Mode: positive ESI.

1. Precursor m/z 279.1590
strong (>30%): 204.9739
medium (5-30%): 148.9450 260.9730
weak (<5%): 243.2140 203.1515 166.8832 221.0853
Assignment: Ion formula C16H23O4+; adduct and structure open. This scan alone may not settle the call. Some main peaks are unassigned, so the spectrum may be mixed. It comes off at 1.0 min.

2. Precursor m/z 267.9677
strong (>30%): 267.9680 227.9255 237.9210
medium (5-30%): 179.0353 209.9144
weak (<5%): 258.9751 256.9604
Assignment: Likely inorganic or metal-containing ion. It comes off at 1.1 min.

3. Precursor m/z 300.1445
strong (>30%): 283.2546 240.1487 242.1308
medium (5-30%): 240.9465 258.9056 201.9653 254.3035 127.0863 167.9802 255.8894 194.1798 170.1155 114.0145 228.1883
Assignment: Small ions: 127.0863 C6H11N2O+. It comes off at 1.1 min.

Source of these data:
Instrument: LTQ Velos ETD
Study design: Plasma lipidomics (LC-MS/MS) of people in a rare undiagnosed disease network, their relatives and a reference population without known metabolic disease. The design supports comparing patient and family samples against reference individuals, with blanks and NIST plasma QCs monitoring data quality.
Method: LC-MS/MS lipidomics positive mode
Run type: pooled QC
Project: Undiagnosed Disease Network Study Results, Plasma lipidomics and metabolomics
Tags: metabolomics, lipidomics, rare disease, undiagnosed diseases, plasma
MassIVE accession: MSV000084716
